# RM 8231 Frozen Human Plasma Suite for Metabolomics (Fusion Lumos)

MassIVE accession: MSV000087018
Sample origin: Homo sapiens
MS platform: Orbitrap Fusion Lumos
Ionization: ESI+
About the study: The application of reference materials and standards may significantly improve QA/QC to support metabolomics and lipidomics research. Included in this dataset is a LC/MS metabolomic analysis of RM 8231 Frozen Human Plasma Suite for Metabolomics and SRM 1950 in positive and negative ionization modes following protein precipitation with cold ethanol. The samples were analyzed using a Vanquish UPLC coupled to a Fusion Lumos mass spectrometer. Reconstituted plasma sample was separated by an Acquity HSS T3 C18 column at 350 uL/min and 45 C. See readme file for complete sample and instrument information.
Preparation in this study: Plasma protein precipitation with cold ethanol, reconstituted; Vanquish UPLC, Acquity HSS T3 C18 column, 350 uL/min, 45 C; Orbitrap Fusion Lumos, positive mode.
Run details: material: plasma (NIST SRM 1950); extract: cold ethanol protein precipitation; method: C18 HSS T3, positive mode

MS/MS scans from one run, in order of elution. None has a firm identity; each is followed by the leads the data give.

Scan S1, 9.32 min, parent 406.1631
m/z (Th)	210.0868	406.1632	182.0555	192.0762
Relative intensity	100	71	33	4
Ion formula probably C19H25ClN5O3+. Confidence 0.57.
Peaks: 406.1632 C19H25ClN5O3+ (precursor) | 192.0762 C9H10N3O2+ | 182.0555 C7H8N3O3+

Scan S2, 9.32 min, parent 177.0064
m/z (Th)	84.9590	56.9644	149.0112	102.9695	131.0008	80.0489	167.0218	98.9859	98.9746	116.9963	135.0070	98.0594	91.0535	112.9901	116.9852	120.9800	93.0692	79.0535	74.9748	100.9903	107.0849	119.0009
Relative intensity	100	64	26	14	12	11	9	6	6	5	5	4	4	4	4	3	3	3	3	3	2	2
Probably not a sample metabolite as such: calcium adduct ion, CaC4H9O5+. Confidence 0.90.

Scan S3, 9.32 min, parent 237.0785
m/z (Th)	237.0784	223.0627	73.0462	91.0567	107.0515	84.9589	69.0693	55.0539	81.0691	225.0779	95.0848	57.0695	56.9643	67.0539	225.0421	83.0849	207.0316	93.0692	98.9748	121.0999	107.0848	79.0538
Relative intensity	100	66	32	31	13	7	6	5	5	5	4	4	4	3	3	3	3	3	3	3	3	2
Reads as siloxane background ion. Confidence 0.95.

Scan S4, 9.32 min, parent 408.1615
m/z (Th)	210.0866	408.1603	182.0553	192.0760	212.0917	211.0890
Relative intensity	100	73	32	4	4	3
Formula: undetermined. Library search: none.

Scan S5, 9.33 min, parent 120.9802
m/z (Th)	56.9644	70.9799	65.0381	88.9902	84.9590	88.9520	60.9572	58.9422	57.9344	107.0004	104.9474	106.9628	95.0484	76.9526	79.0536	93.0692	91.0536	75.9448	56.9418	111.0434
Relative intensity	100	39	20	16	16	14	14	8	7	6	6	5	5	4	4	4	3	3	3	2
Reads as inorganic or metal-containing ion. Confidence 0.80.

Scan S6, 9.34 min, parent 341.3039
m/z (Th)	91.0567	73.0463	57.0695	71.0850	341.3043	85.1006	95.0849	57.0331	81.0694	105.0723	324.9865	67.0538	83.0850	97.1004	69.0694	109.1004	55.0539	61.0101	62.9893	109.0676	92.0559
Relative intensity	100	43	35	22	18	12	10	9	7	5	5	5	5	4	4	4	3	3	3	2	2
Ion formula C21H41O3+; adduct and structure open. A better scan would help confirm this. Some main peaks are unassigned, so the spectrum may be mixed.

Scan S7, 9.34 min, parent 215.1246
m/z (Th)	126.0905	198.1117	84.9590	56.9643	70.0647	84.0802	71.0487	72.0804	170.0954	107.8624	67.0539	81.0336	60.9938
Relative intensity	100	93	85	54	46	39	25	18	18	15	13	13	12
By mass alone: 84.0802 C5H10N+, 72.0804 C4H10N+, 70.0647 C4H8N+. Often a marker: 84.0802 (lysine or pipecolate immonium), 70.0647 (proline immonium); isomers are possible. Formula: undetermined. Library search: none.

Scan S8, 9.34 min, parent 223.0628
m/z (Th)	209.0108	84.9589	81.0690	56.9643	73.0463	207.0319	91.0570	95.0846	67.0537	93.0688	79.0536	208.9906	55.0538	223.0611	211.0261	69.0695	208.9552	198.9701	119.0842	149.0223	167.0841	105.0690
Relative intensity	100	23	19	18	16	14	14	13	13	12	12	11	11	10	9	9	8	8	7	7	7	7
By mass alone: 119.0842 C9H11+, 105.0690 C8H9+, 95.0846 C7H11+, 93.0688 C7H9+, 81.0690 C6H9+, 79.0536 C6H7+, 69.0695 C5H9+, 67.0537 C5H7+, 55.0538 C4H7+. Formula: undetermined. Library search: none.

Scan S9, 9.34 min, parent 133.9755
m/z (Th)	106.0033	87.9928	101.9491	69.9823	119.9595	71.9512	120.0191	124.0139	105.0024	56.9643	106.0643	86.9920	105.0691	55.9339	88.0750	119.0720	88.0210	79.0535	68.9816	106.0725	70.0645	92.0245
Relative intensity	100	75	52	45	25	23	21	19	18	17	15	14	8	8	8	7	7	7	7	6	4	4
Losses from the precursor: CH4O to 101.9491. Formula: undetermined. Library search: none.

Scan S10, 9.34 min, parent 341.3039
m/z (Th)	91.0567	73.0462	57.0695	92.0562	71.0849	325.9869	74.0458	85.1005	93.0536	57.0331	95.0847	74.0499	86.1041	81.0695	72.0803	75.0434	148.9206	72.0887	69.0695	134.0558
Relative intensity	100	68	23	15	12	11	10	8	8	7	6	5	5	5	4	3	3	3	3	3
Ion formula C21H41O3+; adduct and structure open. A better scan would help confirm this. Some main peaks are unassigned, so the spectrum may be mixed.

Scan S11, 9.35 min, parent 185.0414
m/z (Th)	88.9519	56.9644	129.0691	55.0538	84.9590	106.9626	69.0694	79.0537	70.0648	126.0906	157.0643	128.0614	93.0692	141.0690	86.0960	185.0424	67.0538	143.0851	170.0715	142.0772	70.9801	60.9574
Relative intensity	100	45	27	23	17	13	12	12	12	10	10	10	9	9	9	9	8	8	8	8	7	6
By mass alone: 55.0538 C4H7+. Formula: undetermined. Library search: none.

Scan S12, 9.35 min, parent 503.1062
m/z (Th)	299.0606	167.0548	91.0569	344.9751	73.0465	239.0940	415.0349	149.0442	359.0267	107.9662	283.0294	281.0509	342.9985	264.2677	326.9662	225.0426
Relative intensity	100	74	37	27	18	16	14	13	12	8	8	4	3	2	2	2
Reads as siloxane background ion. Confidence 0.95.

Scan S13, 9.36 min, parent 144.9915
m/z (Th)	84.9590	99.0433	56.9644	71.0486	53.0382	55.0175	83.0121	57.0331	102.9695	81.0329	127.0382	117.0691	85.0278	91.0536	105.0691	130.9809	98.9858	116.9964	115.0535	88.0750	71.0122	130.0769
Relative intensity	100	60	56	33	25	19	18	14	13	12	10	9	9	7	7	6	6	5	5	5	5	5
By mass alone: 83.0121 C4H3O2+. Formula: undetermined. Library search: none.

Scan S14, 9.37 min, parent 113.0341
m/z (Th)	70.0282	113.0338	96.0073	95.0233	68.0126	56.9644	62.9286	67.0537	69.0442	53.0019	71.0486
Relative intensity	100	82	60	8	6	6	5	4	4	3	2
[M+H]+ of C4H4N2O2; best candidate, uncertain: Uracil, O=c1cc[nH]c(=O)[nH]1. Confidence 0.61.
Possible structures for C4H4N2O2 [M+H]+ (probability): Uracil, O=c1cc[nH]c(=O)[nH]1 0.61 | other 0.39
Peaks: 113.0338 C4H5N2O2+ (precursor) | 96.0073 C4H2NO2+ (NH3 lost) | 95.0233 C4H3N2O+ (H2O lost) | 70.0282 C3H4NO+ (HNCO lost) | 68.0126 C3H2NO+ (CH3NO lost)

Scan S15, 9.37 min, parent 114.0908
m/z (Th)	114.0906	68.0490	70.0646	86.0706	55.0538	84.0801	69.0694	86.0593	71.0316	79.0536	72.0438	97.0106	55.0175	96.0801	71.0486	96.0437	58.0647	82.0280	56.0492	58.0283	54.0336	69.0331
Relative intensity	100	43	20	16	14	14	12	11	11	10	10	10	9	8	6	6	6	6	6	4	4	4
Ion C6H12NO+, likely [M+H]+ of C6H11NO; structure open. Confidence 0.72.
Possible structures for C6H11NO [M+H]+ (probability): Caprolactam, OC1=NCCCCC1 0.33 | 2-imino-4-methylpentanal, CC(C)CC(=N)C=O 0.05 | 2-iminohexanal, CCCCC(=N)C=O 0.05 | other 0.57
Peaks: 114.0906 C6H12NO+ (precursor) | 96.0801 C6H10N+ (H2O lost) | 86.0593 C4H8NO+ (C2H4 lost) | 84.0801 C5H10N+ (CH2O lost) | 79.0536 C6H7+ (H2O + NH3 lost) | 72.0438 C3H6NO+ (C3H6 lost) | 71.0486 C4H7O+ (C2H5N lost) | 70.0646 C4H8N+ (C2H4O lost) | 69.0694 C5H9+ (CH3NO lost) | 69.0331 C4H5O+ (C2H7N lost) | 68.0490 C4H6N+ (C2H6O lost) | 58.0647 C3H8N+ (C3H4O lost) | 58.0283 C2H4NO+ (C4H8 lost) | 56.0492 C3H6N+ (C3H6O lost) | 55.0538 C4H7+ (C2H5NO lost) | 55.0175 C3H3O+ (C3H9N lost) | 54.0336 C3H4N+ (C3H8O lost)
